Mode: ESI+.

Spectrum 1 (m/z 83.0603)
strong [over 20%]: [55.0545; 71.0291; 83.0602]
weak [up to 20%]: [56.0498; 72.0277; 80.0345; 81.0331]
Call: Likely formula C4H6N2 ([M+H]+, ion C4H7N2+). Eluted at 7.0 min.

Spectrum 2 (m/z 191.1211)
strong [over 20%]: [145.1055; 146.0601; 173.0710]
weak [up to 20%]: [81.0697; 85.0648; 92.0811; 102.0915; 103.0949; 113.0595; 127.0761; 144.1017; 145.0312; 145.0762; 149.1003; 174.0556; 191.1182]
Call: Low-mass fragments fit 102.0915 C5H12NO+, 85.0648 C5H9O+. Eluted at 7.0 min.

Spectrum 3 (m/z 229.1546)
strong [over 20%]: [84.0807 [C5H10N+]; 229.1543 [precursor]]
weak [up to 20%]: [72.0808 [C4H10N+]; 86.0963 [C5H12N+]; 139.0863 [C7H11N2O+ (C4H10O2 lost)]; 144.9605; 149.0711 [C8H9N2O+ (C3H12O2 lost)]; 151.0867 [C8H11N2O+ (C3H10O2 lost)]; 183.1124 [C9H15N2O2+ (C2H6O lost)]; 193.0976; 211.1079; 211.1441 [C11H19N2O2+ (H2O lost)]]
Call: Likely formula C11H20N2O3 ([M+H]+, ion C11H21N2O3+). Confidence 0.87. Eluted at 7.1 min.

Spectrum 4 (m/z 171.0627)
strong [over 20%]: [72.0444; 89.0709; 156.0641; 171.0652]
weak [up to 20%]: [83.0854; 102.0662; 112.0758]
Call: Best ion formula, uncertain: C6H12NaO4+. This ion alone may not settle the call. Eluted at 7.1 min.

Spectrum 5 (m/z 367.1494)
strong [over 20%]: [144.0807 [C10H10N+]; 188.0705 [C11H10NO2+]; 202.0862 [C12H12NO2+]; 229.0970 [C13H13N2O2+]; 230.0809 [C13H12NO3+]; 247.1075 [C13H15N2O3+]; 258.1121 [C15H16NO3+]; 332.1124 [C17H18NO6+ (H2O + NH3 lost)]; 350.1229 [C17H20NO7+ (NH3 lost)]; 367.1495 [precursor]]
weak [up to 20%]: [85.0283 [C4H5O2+]; 130.0650 [C9H8N+]; 156.0808 [C11H10N+]; 168.0807 [C12H10N+]; 170.0598 [C11H8NO+]; 173.1072 [C11H13N2+]; 184.0757 [C12H10NO+]; 201.1019 [C12H13N2O+]; 205.0971 [C11H13N2O2+]; 212.0701; 228.0655; 240.1019 [C15H14NO2+]; 254.0809 [C15H12NO3+]; 271.1074 [C15H15N2O3+ (C2H8O4 lost)]; 276.1229 [C15H18NO4+ (C2H5NO3 lost)]; 284.0916 [C16H14NO4+ (CH9NO3 lost)]; 294.1331 [C15H20NO5+ (C2H3NO2 lost)]; 296.0914 [C17H14NO4+ (H9NO3 lost)]; 313.1187 [C17H17N2O4+ (3 H2O lost)]; 314.1019 [C17H16NO5+ (2 H2O + NH3 lost)]; 331.1285 [C17H19N2O5+ (2 H2O lost)]; 349.1388 [C17H21N2O6+ (H2O lost)]]
Call: Likely 1-beta-D-Glucopyranosyl-L-tryptophan, NC(Cc1cn(C2OC(CO)C(O)C(O)C2O)c2ccccc12)C(=O)O or a close isomer (C17H22N2O7, [M+H]+). Confidence 0.75. Eluted at 7.1 min.
Structure candidates for C17H22N2O7 [M+H]+, most likely first: Tryptophan 2-C-mannoside, NC(Cc1c(C2OC(CO)C(O)C(O)C2O)[nH]c2ccccc12)C(=O)O 30%; O=C(O)C1Cc2c([nH]c3ccccc23)C(C(O)C(O)C(O)C(O)CO)N1 12%; 1-beta-D-Glucopyranosyl-L-tryptophan, NC(Cc1cn(C2OC(CO)C(O)C(O)C2O)c2ccccc12)C(=O)O 10%; not listed 48%

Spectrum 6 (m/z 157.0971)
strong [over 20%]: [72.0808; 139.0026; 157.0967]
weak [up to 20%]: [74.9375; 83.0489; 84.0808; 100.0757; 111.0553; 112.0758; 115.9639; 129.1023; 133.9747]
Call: Likely formula C7H12N2O2 ([M+H]+, ion C7H13N2O2+). Eluted at 7.1 min.

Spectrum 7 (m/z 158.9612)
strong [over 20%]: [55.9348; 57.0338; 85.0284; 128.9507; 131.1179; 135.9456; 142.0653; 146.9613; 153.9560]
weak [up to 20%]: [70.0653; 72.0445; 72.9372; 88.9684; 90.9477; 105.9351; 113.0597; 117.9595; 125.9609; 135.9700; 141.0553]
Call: Likely inorganic or metal-containing ion. Confidence 0.80. Eluted at 7.2 min.

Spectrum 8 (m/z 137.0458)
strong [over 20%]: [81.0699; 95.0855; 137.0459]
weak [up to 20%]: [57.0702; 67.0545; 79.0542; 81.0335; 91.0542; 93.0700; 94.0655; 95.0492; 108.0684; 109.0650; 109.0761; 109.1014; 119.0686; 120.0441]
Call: Likely formula C5H4N4O ([M+H]+, ion C5H5N4O+). Eluted at 7.2 min.

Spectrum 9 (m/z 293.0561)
strong [over 20%]: [204.0089 [C8H7NNaO2S+ (C3H7NO2 lost)]; 248.0350 [C10H11NNaO3S+ (CH3NO lost)]; 293.0562 [precursor]]
weak [up to 20%]: [276.0298 [C11H11NNaO4S+ (NH3 lost)]]
Call: Likely 3-(Cystein-S-yl)paracetamol, CC(=O)Nc1ccc(O)c(SCC(N)C(=O)O)c1 (C11H14N2O4S, [M+Na]+). Confidence 0.75. Eluted at 7.2 min.
Structure candidates for C11H14N2O4S [M+Na]+, most likely first: 3-(Cystein-S-yl)paracetamol, CC(=O)Nc1ccc(O)c(SCC(N)C(=O)O)c1 75%; not listed 25%

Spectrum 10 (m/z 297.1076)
strong [over 20%]: [70.0288 [C3H4NO+]; 136.0757 [C8H10NO+]; 165.0546 [C9H9O3+]; 182.0812 [C9H12NO3+]; 251.1023 [C12H15N2O4+ (CH2O2 lost)]; 297.1074 [precursor]]
weak [up to 20%]: [74.0235 [C2H4NO2+]; 88.0391 [C3H6NO2+]; 123.0440 [C7H7O2+]; 134.0963 [C9H12N+]; 140.0163; 182.0271; 205.0970 [C11H13N2O2+ (C2H4O4 lost)]; 234.0757 [C12H12NO4+ (CH5NO2 lost)]; 251.0794]
Call: [M+H]+ of C13H16N2O6; best candidate, uncertain: NC(CC(=O)NC(Cc1ccc(O)cc1)C(=O)O)C(=O)O. Confidence 0.60. Eluted at 7.2 min.
Structure candidates for C13H16N2O6 [M+H]+, most likely first: NC(CC(=O)NC(Cc1ccc(O)cc1)C(=O)O)C(=O)O 60%; Aspartyltyrosine, NC(CC(=O)O)C(=O)NC(Cc1ccc(O)cc1)C(=O)O 9%; not listed 31%

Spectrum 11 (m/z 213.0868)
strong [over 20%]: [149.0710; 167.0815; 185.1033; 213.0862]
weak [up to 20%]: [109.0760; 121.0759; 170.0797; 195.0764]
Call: Best ion formula, uncertain: C9H13N2O4+. Eluted at 7.2 min.

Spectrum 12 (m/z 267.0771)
strong [over 20%]: [203.0791 [C9H12N2NaO2+ (CH4OS lost)]; 267.0770 [precursor]]
weak [up to 20%]: [84.0808 [C5H10N+]; 120.0444 [C7H6NO+]; 121.0283 [C7H5O2+]; 136.0757 [C8H10NO+]; 165.0545 [C9H9O3+]; 176.0550; 180.1013 [C10H14NO2+ (H2NNaOS lost)]; 182.0811 [C9H12NO3+ (CH4NNaS lost)]; 204.1014; 225.1225; 250.1069]
Call: Likely formula C10H16N2O3S ([M+Na]+, ion C10H16N2NaO3S+). This ion alone may not settle the call. Confidence 0.73. Eluted at 7.3 min.

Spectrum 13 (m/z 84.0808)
strong [over 20%]: [56.0498 [C3H6N+ (C2H4 lost)]; 84.0808 [precursor]]
weak [up to 20%]: [50.3800; 53.6076; 73.3058; 73.5446; 75.8310]
Call: Composition C5H10N+; not identified further. A better scan would help confirm this. Confidence 0.98. Eluted at 7.3 min.
Structure candidates for C5H11NO [M+H-H2O]+, most likely first: Prolinol, OCC1CCCN1 8%; piperidin-4-ol, OC1CCNCC1 3%; not listed 89%

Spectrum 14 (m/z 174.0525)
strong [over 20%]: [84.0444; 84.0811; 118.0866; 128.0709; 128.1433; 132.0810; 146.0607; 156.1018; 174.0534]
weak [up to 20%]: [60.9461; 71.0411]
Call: Best ion formula, uncertain: C8H9NNaO2+. This ion alone may not settle the call. Eluted at 7.3 min.

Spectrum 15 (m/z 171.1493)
strong [over 20%]: [72.0444 [C3H6NO+ (C6H13N lost)]; 89.0709 [C3H9N2O+ (C6H10 lost)]; 139.0389; 171.1492 [precursor]]
weak [up to 20%]: [55.0545 [C4H7+]; 83.0854 [C6H11+ (C3H8N2O lost)]; 107.0491; 111.0440; 153.0545]
Call: [M+H]+ of C9H18N2O; best candidate, uncertain: 3-Cyclohexyl-1,1-dimethylurea, CN(C)C(=O)NC1CCCCC1. Confidence 0.57. Eluted at 7.4 min.
Structure candidates for C9H18N2O [M+H]+, most likely first: 3-Cyclohexyl-1,1-dimethylurea, CN(C)C(=O)NC1CCCCC1 57%; N,N,4,4,6-pentamethyl-5,6-dihydro-1,3-oxazin-2-amine, CC1CC(C)(C)N=C(N(C)C)O1 3%; not listed 40%

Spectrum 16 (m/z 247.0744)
strong [over 20%]: [77.0056 [C2H5OS+]; 84.0443 [C4H6NO+]; 107.0492 [C7H7O+]; 118.0863 [C5H12NO2+]; 135.0439 [C8H7O2+]; 141.0483 [C6H9N2S+]; 159.0588 [C6H11N2OS+ (C3H4O3 lost)]; 184.0610 [C8H10NO4+ (CH5NS lost)]; 201.0692 [C8H13N2O2S+ (CH2O2 lost)]; 205.0642 [C7H13N2O3S+ (C2H2O lost)]]
weak [up to 20%]: [58.9953 [C2H3S+]; 72.0810 [C4H10N+]; 79.0542 [C6H7+]; 116.0163 [C4H6NOS+]; 118.0318 [C4H8NOS+]; 122.0269 [C3H8NO2S+]; 125.0599 [C7H9O2+]; 129.0661 [C5H9N2O2+]; 130.0499 [C5H8NO3+]; 147.0766 [C5H11N2O3+ (C4H4OS lost)]; 153.0549 [C8H9O3+ (CH6N2OS lost)]; 164.0368 [C5H10NO3S+ (C4H5NO lost)]; 171.0655 [C8H11O4+ (CH4N2S lost)]; 183.1129 [C9H15N2O2+ (O2S lost)]; 188.0376 [C7H10NO3S+ (C2H5NO lost)]; 229.0640 [C9H13N2O3S+ (H2O lost)]; 229.1187; 230.1005]
Call: Likely formula C9H14N2O4S ([M+H]+, ion C9H15N2O4S+). Confidence 0.83. Eluted at 7.4 min.
Structure candidates for C9H14N2O4S [M+H]+, most likely first: CC(=O)NC(CSC1CNC(=O)C1)C(=O)O (in silico) 12%; not listed 88%

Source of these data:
Organism or sample type: Homo sapiens
Material: urine
Treatment: nonsmokers
Method: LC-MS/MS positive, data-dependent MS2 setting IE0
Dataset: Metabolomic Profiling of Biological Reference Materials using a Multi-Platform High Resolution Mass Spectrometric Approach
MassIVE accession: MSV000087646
